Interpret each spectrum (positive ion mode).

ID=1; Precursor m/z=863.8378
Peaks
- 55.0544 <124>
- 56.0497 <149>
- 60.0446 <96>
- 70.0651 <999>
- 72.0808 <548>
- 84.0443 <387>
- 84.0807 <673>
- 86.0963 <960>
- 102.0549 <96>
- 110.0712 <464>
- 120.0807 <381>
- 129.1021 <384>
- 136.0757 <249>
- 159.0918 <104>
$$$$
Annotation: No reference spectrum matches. No formula scored well. Low-mass fragments fit 159.0918 C10H11N2+, 120.0807 C8H10N+, 102.0549 C4H8NO2+, 86.0963 C5H12N+, 84.0807 C5H10N+, 84.0443 C4H6NO+, 72.0808 C4H10N+, 70.0651 C4H8N+, 60.0446 C2H6NO+, 56.0497 C3H6N+, 55.0544 C4H7+. Often a marker: 120.0807 (phenylalanine immonium), 86.0963 (leucine or isoleucine immonium), 84.0807 (lysine or pipecolate immonium); isomers are possible. Eluted at 5.0 min.

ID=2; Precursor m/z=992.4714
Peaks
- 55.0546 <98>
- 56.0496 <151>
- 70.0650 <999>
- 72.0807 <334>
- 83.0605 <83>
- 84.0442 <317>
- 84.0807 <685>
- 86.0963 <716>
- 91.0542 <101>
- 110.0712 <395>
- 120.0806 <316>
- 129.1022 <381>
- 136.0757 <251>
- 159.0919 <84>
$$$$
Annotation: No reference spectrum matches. No formula scored well. Low-mass fragments fit 159.0919 C10H11N2+, 136.0757 C8H10NO+, 120.0806 C8H10N+, 91.0542 C7H7+, 86.0963 C5H12N+, 84.0807 C5H10N+, 84.0442 C4H6NO+, 83.0605 C4H7N2+, 72.0807 C4H10N+, 70.0650 C4H8N+, 56.0496 C3H6N+, 55.0546 C4H7+. Often a marker: 136.0757 (tyrosine immonium), 120.0806 (phenylalanine immonium), 86.0963 (leucine or isoleucine immonium); isomers are possible. Eluted at 5.0 min.

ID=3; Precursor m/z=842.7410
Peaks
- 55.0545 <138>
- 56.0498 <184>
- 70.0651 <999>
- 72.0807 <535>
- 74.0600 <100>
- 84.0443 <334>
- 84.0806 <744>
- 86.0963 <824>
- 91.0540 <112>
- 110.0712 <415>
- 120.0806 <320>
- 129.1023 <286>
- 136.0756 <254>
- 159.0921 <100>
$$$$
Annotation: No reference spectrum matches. No formula scored well. Low-mass fragments fit 129.1023 C6H13N2O+, 120.0806 C8H10N+, 91.0540 C7H7+, 86.0963 C5H12N+, 84.0806 C5H10N+, 84.0443 C4H6NO+, 74.0600 C3H8NO+, 72.0807 C4H10N+, 70.0651 C4H8N+, 56.0498 C3H6N+, 55.0545 C4H7+. Often a marker: 120.0806 (phenylalanine immonium), 86.0963 (leucine or isoleucine immonium), 84.0806 (lysine or pipecolate immonium); isomers are possible. Eluted at 5.0 min.

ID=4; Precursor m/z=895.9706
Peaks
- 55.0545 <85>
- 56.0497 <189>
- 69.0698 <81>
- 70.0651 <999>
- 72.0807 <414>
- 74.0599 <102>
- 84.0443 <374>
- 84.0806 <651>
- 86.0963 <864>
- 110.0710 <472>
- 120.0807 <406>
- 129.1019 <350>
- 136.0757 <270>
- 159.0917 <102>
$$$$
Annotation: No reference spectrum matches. No formula scored well. Low-mass fragments fit 159.0917 C10H11N2+, 120.0807 C8H10N+, 110.0710 C5H8N3+, 86.0963 C5H12N+, 84.0806 C5H10N+, 84.0443 C4H6NO+, 74.0599 C3H8NO+, 72.0807 C4H10N+, 70.0651 C4H8N+, 69.0698 C5H9+, 56.0497 C3H6N+, 55.0545 C4H7+. Often a marker: 120.0807 (phenylalanine immonium), 110.0710 (histidine immonium), 86.0963 (leucine or isoleucine immonium); isomers are possible. Eluted at 5.1 min.

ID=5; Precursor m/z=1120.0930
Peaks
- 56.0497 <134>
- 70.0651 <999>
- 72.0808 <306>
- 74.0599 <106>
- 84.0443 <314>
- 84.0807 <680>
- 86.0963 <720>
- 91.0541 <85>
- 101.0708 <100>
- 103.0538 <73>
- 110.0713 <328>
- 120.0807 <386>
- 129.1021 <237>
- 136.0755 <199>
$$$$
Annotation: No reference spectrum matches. No formula scored well. Low-mass fragments fit 120.0807 C8H10N+, 103.0538 C8H7+, 101.0708 C4H9N2O+, 91.0541 C7H7+, 86.0963 C5H12N+, 84.0807 C5H10N+, 84.0443 C4H6NO+, 74.0599 C3H8NO+, 72.0808 C4H10N+, 70.0651 C4H8N+, 56.0497 C3H6N+. Often a marker: 120.0807 (phenylalanine immonium), 86.0963 (leucine or isoleucine immonium), 84.0807 (lysine or pipecolate immonium); isomers are possible. Eluted at 5.1 min.

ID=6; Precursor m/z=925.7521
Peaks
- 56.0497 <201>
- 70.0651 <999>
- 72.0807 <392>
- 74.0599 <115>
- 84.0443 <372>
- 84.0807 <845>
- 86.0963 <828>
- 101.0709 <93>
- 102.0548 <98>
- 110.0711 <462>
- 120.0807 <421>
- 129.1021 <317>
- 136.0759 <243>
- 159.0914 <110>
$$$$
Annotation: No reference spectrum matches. No formula scored well. Low-mass fragments fit 159.0914 C10H11N2+, 136.0759 C8H10NO+, 120.0807 C8H10N+, 102.0548 C4H8NO2+, 101.0709 C4H9N2O+, 86.0963 C5H12N+, 84.0807 C5H10N+, 84.0443 C4H6NO+, 74.0599 C3H8NO+, 72.0807 C4H10N+, 70.0651 C4H8N+, 56.0497 C3H6N+. Often a marker: 136.0759 (tyrosine immonium), 120.0807 (phenylalanine immonium), 86.0963 (leucine or isoleucine immonium); isomers are possible. Eluted at 5.1 min.

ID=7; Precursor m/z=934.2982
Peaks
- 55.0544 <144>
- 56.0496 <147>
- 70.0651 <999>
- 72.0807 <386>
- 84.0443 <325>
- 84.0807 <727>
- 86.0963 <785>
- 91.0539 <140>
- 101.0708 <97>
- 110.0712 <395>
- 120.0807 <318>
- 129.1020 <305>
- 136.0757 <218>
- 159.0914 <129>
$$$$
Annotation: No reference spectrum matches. No formula scored well. Low-mass fragments fit 159.0914 C10H11N2+, 120.0807 C8H10N+, 101.0708 C4H9N2O+, 91.0539 C7H7+, 86.0963 C5H12N+, 84.0807 C5H10N+, 84.0443 C4H6NO+, 72.0807 C4H10N+, 70.0651 C4H8N+, 56.0496 C3H6N+, 55.0544 C4H7+. Often a marker: 120.0807 (phenylalanine immonium), 86.0963 (leucine or isoleucine immonium), 84.0807 (lysine or pipecolate immonium); isomers are possible. Eluted at 5.1 min.

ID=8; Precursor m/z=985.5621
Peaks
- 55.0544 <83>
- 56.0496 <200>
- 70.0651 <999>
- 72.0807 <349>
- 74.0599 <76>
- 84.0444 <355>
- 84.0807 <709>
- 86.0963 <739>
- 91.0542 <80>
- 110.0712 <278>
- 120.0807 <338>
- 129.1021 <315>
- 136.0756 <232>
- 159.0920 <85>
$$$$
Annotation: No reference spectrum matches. No formula scored well. Low-mass fragments fit 120.0807 C8H10N+, 91.0542 C7H7+, 86.0963 C5H12N+, 84.0807 C5H10N+, 84.0444 C4H6NO+, 74.0599 C3H8NO+, 72.0807 C4H10N+, 70.0651 C4H8N+, 56.0496 C3H6N+, 55.0544 C4H7+. Often a marker: 120.0807 (phenylalanine immonium), 86.0963 (leucine or isoleucine immonium), 84.0807 (lysine or pipecolate immonium); isomers are possible. Eluted at 5.1 min.

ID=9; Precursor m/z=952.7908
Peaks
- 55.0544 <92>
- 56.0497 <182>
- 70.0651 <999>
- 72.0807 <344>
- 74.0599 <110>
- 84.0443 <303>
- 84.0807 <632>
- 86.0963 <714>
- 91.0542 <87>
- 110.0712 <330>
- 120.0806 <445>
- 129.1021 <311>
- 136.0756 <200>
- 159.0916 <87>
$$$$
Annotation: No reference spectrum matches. No formula scored well. Low-mass fragments fit 159.0916 C10H11N2+, 120.0806 C8H10N+, 91.0542 C7H7+, 86.0963 C5H12N+, 84.0807 C5H10N+, 84.0443 C4H6NO+, 74.0599 C3H8NO+, 72.0807 C4H10N+, 70.0651 C4H8N+, 56.0497 C3H6N+, 55.0544 C4H7+. Often a marker: 120.0806 (phenylalanine immonium), 86.0963 (leucine or isoleucine immonium), 84.0807 (lysine or pipecolate immonium); isomers are possible. Eluted at 5.1 min.

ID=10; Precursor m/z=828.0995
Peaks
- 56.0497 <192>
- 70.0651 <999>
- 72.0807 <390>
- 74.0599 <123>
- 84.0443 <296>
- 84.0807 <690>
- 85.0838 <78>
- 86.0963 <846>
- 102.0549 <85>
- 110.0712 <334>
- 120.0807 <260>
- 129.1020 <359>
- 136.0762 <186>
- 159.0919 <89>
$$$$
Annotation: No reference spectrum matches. No formula scored well. Low-mass fragments fit 159.0919 C10H11N2+, 136.0762 C8H10NO+, 120.0807 C8H10N+, 102.0549 C4H8NO2+, 86.0963 C5H12N+, 84.0807 C5H10N+, 84.0443 C4H6NO+, 74.0599 C3H8NO+, 72.0807 C4H10N+, 70.0651 C4H8N+, 56.0497 C3H6N+. Often a marker: 136.0762 (tyrosine immonium), 120.0807 (phenylalanine immonium), 86.0963 (leucine or isoleucine immonium); isomers are possible. Eluted at 5.1 min.

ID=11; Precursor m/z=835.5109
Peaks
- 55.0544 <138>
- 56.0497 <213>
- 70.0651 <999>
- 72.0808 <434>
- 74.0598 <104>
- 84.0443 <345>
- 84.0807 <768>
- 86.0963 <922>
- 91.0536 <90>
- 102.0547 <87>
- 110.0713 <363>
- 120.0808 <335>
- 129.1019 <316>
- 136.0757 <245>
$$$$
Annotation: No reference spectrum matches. No formula scored well. Low-mass fragments fit 120.0808 C8H10N+, 102.0547 C4H8NO2+, 91.0536 C7H7+, 86.0963 C5H12N+, 84.0807 C5H10N+, 84.0443 C4H6NO+, 74.0598 C3H8NO+, 72.0808 C4H10N+, 70.0651 C4H8N+, 56.0497 C3H6N+, 55.0544 C4H7+. Often a marker: 120.0808 (phenylalanine immonium), 86.0963 (leucine or isoleucine immonium), 84.0807 (lysine or pipecolate immonium); isomers are possible. Eluted at 5.1 min.

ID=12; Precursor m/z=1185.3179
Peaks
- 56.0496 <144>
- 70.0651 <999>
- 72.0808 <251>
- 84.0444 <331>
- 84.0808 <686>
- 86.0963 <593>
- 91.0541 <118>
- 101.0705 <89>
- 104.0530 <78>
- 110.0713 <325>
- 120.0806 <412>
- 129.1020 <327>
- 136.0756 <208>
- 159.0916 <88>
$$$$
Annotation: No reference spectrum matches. No formula scored well. Low-mass fragments fit 159.0916 C10H11N2+, 120.0806 C8H10N+, 101.0705 C4H9N2O+, 91.0541 C7H7+, 86.0963 C5H12N+, 84.0808 C5H10N+, 84.0444 C4H6NO+, 72.0808 C4H10N+, 70.0651 C4H8N+, 56.0496 C3H6N+. Often a marker: 120.0806 (phenylalanine immonium), 86.0963 (leucine or isoleucine immonium), 84.0808 (lysine or pipecolate immonium); isomers are possible. Eluted at 5.1 min.

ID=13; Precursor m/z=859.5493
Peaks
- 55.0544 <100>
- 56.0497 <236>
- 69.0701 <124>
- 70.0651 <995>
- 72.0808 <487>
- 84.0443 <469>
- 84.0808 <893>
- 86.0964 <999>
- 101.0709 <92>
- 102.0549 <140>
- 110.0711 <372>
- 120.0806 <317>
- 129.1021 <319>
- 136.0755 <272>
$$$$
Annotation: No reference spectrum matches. No formula scored well. Low-mass fragments fit 120.0806 C8H10N+, 102.0549 C4H8NO2+, 101.0709 C4H9N2O+, 86.0964 C5H12N+, 84.0808 C5H10N+, 84.0443 C4H6NO+, 72.0808 C4H10N+, 70.0651 C4H8N+, 69.0701 C5H9+, 56.0497 C3H6N+, 55.0544 C4H7+. Often a marker: 120.0806 (phenylalanine immonium), 86.0964 (leucine or isoleucine immonium), 84.0808 (lysine or pipecolate immonium); isomers are possible. Eluted at 5.1 min.

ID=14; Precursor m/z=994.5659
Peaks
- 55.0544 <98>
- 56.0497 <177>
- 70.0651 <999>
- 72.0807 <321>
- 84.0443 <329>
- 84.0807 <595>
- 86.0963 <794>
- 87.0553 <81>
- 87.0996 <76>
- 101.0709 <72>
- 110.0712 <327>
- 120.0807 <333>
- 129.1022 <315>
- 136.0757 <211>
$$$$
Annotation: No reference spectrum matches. No formula scored well. Low-mass fragments fit 136.0757 C8H10NO+, 120.0807 C8H10N+, 101.0709 C4H9N2O+, 87.0553 C3H7N2O+, 86.0963 C5H12N+, 84.0807 C5H10N+, 84.0443 C4H6NO+, 72.0807 C4H10N+, 70.0651 C4H8N+, 56.0497 C3H6N+, 55.0544 C4H7+. Often a marker: 136.0757 (tyrosine immonium), 120.0807 (phenylalanine immonium), 86.0963 (leucine or isoleucine immonium); isomers are possible. Eluted at 5.1 min.

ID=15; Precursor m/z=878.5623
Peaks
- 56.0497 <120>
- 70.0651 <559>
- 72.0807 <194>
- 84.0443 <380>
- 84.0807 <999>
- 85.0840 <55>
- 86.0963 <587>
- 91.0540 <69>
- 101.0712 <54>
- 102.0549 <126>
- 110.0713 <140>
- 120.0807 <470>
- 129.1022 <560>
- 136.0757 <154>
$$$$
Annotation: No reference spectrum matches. No formula scored well. Low-mass fragments fit 136.0757 C8H10NO+, 120.0807 C8H10N+, 102.0549 C4H8NO2+, 101.0712 C4H9N2O+, 91.0540 C7H7+, 86.0963 C5H12N+, 84.0807 C5H10N+, 84.0443 C4H6NO+, 72.0807 C4H10N+, 70.0651 C4H8N+, 56.0497 C3H6N+. Often a marker: 136.0757 (tyrosine immonium), 120.0807 (phenylalanine immonium), 86.0963 (leucine or isoleucine immonium); isomers are possible. Eluted at 5.1 min.

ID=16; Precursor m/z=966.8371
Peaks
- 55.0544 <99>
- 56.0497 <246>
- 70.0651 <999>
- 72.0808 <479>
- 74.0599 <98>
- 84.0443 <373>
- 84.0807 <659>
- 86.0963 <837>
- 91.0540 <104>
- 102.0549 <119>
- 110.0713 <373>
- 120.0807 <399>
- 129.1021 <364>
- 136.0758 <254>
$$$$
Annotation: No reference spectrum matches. No formula scored well. Low-mass fragments fit 136.0758 C8H10NO+, 120.0807 C8H10N+, 102.0549 C4H8NO2+, 91.0540 C7H7+, 86.0963 C5H12N+, 84.0807 C5H10N+, 84.0443 C4H6NO+, 74.0599 C3H8NO+, 72.0808 C4H10N+, 70.0651 C4H8N+, 56.0497 C3H6N+, 55.0544 C4H7+. Often a marker: 136.0758 (tyrosine immonium), 120.0807 (phenylalanine immonium), 86.0963 (leucine or isoleucine immonium); isomers are possible. Eluted at 5.1 min.

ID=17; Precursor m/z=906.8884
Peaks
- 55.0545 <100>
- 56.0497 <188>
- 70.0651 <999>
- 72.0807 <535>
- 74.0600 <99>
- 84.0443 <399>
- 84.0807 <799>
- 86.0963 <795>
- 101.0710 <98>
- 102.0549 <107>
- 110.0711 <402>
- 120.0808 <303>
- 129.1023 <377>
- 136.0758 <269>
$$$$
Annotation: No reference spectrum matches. No formula scored well. Low-mass fragments fit 136.0758 C8H10NO+, 129.1023 C6H13N2O+, 120.0808 C8H10N+, 102.0549 C4H8NO2+, 101.0710 C4H9N2O+, 86.0963 C5H12N+, 84.0807 C5H10N+, 84.0443 C4H6NO+, 74.0600 C3H8NO+, 72.0807 C4H10N+, 70.0651 C4H8N+, 56.0497 C3H6N+, 55.0545 C4H7+. Often a marker: 136.0758 (tyrosine immonium), 120.0808 (phenylalanine immonium), 86.0963 (leucine or isoleucine immonium); isomers are possible. Eluted at 5.2 min.

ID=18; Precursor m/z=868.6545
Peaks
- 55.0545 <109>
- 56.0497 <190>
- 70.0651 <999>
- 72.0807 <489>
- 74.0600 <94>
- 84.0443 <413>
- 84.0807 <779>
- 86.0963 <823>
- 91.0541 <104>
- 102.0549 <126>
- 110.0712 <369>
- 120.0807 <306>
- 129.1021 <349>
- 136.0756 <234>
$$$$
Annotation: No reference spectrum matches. No formula scored well. Low-mass fragments fit 120.0807 C8H10N+, 102.0549 C4H8NO2+, 91.0541 C7H7+, 86.0963 C5H12N+, 84.0807 C5H10N+, 84.0443 C4H6NO+, 74.0600 C3H8NO+, 72.0807 C4H10N+, 70.0651 C4H8N+, 56.0497 C3H6N+, 55.0545 C4H7+. Often a marker: 120.0807 (phenylalanine immonium), 86.0963 (leucine or isoleucine immonium), 84.0807 (lysine or pipecolate immonium); isomers are possible. Eluted at 5.2 min.

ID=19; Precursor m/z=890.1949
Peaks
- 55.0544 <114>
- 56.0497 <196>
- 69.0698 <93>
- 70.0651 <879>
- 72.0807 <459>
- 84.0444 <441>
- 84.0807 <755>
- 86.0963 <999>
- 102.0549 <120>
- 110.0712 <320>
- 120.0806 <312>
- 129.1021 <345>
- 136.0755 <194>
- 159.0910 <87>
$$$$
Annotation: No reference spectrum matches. No formula scored well. Low-mass fragments fit 159.0910 C10H11N2+, 120.0806 C8H10N+, 102.0549 C4H8NO2+, 86.0963 C5H12N+, 84.0807 C5H10N+, 84.0444 C4H6NO+, 72.0807 C4H10N+, 70.0651 C4H8N+, 69.0698 C5H9+, 56.0497 C3H6N+, 55.0544 C4H7+. Often a marker: 120.0806 (phenylalanine immonium), 86.0963 (leucine or isoleucine immonium), 84.0807 (lysine or pipecolate immonium); isomers are possible. Eluted at 5.2 min.

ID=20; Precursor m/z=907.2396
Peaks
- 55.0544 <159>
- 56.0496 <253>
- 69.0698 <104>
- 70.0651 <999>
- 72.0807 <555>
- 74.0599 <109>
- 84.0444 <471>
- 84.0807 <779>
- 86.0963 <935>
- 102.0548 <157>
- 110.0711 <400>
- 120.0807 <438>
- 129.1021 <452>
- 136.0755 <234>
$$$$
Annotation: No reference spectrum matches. No formula scored well. Low-mass fragments fit 120.0807 C8H10N+, 102.0548 C4H8NO2+, 86.0963 C5H12N+, 84.0807 C5H10N+, 84.0444 C4H6NO+, 74.0599 C3H8NO+, 72.0807 C4H10N+, 70.0651 C4H8N+, 69.0698 C5H9+, 56.0496 C3H6N+, 55.0544 C4H7+. Often a marker: 120.0807 (phenylalanine immonium), 86.0963 (leucine or isoleucine immonium), 84.0807 (lysine or pipecolate immonium); isomers are possible. Eluted at 5.2 min.

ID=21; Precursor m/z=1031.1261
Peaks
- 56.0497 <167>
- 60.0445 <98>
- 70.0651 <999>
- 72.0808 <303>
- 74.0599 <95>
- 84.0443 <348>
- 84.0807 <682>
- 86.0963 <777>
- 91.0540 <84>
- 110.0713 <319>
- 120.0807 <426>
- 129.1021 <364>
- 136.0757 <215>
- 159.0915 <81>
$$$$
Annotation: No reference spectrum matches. No formula scored well. Low-mass fragments fit 159.0915 C10H11N2+, 136.0757 C8H10NO+, 120.0807 C8H10N+, 91.0540 C7H7+, 86.0963 C5H12N+, 84.0807 C5H10N+, 84.0443 C4H6NO+, 74.0599 C3H8NO+, 72.0808 C4H10N+, 70.0651 C4H8N+, 60.0445 C2H6NO+, 56.0497 C3H6N+. Often a marker: 136.0757 (tyrosine immonium), 120.0807 (phenylalanine immonium), 86.0963 (leucine or isoleucine immonium); isomers are possible. Eluted at 5.2 min.

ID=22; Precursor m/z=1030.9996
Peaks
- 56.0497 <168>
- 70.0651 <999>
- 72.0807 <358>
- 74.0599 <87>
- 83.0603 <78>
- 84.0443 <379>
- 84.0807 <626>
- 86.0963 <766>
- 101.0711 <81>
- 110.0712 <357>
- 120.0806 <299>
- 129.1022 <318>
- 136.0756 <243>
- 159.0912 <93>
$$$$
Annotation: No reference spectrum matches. No formula scored well. Low-mass fragments fit 159.0912 C10H11N2+, 120.0806 C8H10N+, 101.0711 C4H9N2O+, 86.0963 C5H12N+, 84.0807 C5H10N+, 84.0443 C4H6NO+, 83.0603 C4H7N2+, 74.0599 C3H8NO+, 72.0807 C4H10N+, 70.0651 C4H8N+, 56.0497 C3H6N+. Often a marker: 120.0806 (phenylalanine immonium), 86.0963 (leucine or isoleucine immonium), 84.0807 (lysine or pipecolate immonium); isomers are possible. Eluted at 5.2 min.

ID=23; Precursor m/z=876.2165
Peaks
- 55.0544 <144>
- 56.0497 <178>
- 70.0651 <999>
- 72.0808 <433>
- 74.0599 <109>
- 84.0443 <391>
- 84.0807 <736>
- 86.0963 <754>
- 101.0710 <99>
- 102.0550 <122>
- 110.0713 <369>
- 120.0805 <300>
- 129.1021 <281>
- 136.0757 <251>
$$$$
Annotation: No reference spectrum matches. No formula scored well. Low-mass fragments fit 136.0757 C8H10NO+, 120.0805 C8H10N+, 102.0550 C4H8NO2+, 101.0710 C4H9N2O+, 86.0963 C5H12N+, 84.0807 C5H10N+, 84.0443 C4H6NO+, 74.0599 C3H8NO+, 72.0808 C4H10N+, 70.0651 C4H8N+, 56.0497 C3H6N+, 55.0544 C4H7+. Often a marker: 136.0757 (tyrosine immonium), 120.0805 (phenylalanine immonium), 86.0963 (leucine or isoleucine immonium); isomers are possible. Eluted at 5.2 min.

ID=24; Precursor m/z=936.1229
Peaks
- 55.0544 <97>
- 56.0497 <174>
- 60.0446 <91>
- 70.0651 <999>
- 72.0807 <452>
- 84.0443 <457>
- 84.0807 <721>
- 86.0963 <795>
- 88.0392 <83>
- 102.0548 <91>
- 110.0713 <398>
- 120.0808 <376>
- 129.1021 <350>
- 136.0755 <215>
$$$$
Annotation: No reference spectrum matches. No formula scored well. Low-mass fragments fit 120.0808 C8H10N+, 102.0548 C4H8NO2+, 88.0392 C3H6NO2+, 86.0963 C5H12N+, 84.0807 C5H10N+, 84.0443 C4H6NO+, 72.0807 C4H10N+, 70.0651 C4H8N+, 60.0446 C2H6NO+, 56.0497 C3H6N+, 55.0544 C4H7+. Often a marker: 120.0808 (phenylalanine immonium), 86.0963 (leucine or isoleucine immonium), 84.0807 (lysine or pipecolate immonium); isomers are possible. Eluted at 5.2 min.

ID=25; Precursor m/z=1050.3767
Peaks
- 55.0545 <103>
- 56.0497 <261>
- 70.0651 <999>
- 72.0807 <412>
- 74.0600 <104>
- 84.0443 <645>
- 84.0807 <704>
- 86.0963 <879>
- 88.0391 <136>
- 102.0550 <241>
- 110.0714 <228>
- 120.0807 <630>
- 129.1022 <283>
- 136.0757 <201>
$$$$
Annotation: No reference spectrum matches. No formula scored well. Low-mass fragments fit 136.0757 C8H10NO+, 120.0807 C8H10N+, 102.0550 C4H8NO2+, 88.0391 C3H6NO2+, 86.0963 C5H12N+, 84.0807 C5H10N+, 84.0443 C4H6NO+, 74.0600 C3H8NO+, 72.0807 C4H10N+, 70.0651 C4H8N+, 56.0497 C3H6N+, 55.0545 C4H7+. Often a marker: 136.0757 (tyrosine immonium), 120.0807 (phenylalanine immonium), 86.0963 (leucine or isoleucine immonium); isomers are possible. Eluted at 5.2 min.

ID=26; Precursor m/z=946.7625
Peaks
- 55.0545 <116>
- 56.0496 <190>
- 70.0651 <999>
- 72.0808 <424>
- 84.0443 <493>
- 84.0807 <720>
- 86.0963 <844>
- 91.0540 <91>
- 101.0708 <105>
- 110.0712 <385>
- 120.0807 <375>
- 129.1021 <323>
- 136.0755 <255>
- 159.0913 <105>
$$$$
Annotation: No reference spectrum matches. No formula scored well. Low-mass fragments fit 159.0913 C10H11N2+, 120.0807 C8H10N+, 101.0708 C4H9N2O+, 91.0540 C7H7+, 86.0963 C5H12N+, 84.0807 C5H10N+, 84.0443 C4H6NO+, 72.0808 C4H10N+, 70.0651 C4H8N+, 56.0496 C3H6N+, 55.0545 C4H7+. Often a marker: 120.0807 (phenylalanine immonium), 86.0963 (leucine or isoleucine immonium), 84.0807 (lysine or pipecolate immonium); isomers are possible. Eluted at 5.2 min.

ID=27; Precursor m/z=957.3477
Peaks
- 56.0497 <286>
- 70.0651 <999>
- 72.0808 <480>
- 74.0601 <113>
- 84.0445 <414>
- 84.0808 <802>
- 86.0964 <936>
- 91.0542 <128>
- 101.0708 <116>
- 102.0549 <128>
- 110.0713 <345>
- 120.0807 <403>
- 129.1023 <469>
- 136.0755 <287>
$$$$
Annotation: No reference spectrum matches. No formula scored well. Low-mass fragments fit 129.1023 C6H13N2O+, 120.0807 C8H10N+, 102.0549 C4H8NO2+, 101.0708 C4H9N2O+, 91.0542 C7H7+, 86.0964 C5H12N+, 84.0808 C5H10N+, 84.0445 C4H6NO+, 74.0601 C3H8NO+, 72.0808 C4H10N+, 70.0651 C4H8N+, 56.0497 C3H6N+. Often a marker: 120.0807 (phenylalanine immonium), 86.0964 (leucine or isoleucine immonium), 84.0808 (lysine or pipecolate immonium); isomers are possible. Eluted at 5.2 min.

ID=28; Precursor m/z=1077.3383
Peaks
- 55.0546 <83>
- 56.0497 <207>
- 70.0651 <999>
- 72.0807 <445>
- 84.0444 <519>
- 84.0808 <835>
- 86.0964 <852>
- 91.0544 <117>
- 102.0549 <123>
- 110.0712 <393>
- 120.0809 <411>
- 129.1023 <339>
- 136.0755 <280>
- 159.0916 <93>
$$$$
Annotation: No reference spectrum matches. No formula scored well. Low-mass fragments fit 159.0916 C10H11N2+, 129.1023 C6H13N2O+, 120.0809 C8H10N+, 102.0549 C4H8NO2+, 91.0544 C7H7+, 86.0964 C5H12N+, 84.0808 C5H10N+, 84.0444 C4H6NO+, 72.0807 C4H10N+, 70.0651 C4H8N+, 56.0497 C3H6N+, 55.0546 C4H7+. Often a marker: 120.0809 (phenylalanine immonium), 86.0964 (leucine or isoleucine immonium), 84.0808 (lysine or pipecolate immonium); isomers are possible. Eluted at 5.2 min.

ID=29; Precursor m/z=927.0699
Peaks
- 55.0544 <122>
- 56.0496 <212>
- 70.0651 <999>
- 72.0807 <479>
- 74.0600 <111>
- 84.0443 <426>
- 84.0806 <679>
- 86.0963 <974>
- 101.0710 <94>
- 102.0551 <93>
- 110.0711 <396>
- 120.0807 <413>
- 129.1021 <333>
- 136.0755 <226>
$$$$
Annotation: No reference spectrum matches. No formula scored well. Low-mass fragments fit 120.0807 C8H10N+, 102.0551 C4H8NO2+, 101.0710 C4H9N2O+, 86.0963 C5H12N+, 84.0806 C5H10N+, 84.0443 C4H6NO+, 74.0600 C3H8NO+, 72.0807 C4H10N+, 70.0651 C4H8N+, 56.0496 C3H6N+, 55.0544 C4H7+. Often a marker: 120.0807 (phenylalanine immonium), 86.0963 (leucine or isoleucine immonium), 84.0806 (lysine or pipecolate immonium); isomers are possible. Eluted at 5.3 min.

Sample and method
Sample origin: Mus musculus
MS platform: Q Exactive
Study: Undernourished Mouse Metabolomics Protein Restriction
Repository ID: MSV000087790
